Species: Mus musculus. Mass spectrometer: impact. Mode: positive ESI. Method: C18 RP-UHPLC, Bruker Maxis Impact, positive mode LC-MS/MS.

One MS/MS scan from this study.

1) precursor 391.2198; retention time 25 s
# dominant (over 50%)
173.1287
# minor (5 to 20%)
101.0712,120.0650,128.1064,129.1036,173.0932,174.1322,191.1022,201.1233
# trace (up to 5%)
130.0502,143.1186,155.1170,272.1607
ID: Candidate ion formulas, none certain: C16H31N4O7+ (94% of fragment height). Fragments with one fitting formula: 120.0650 C4H10NO3+, 101.0712 C4H9N2O+.
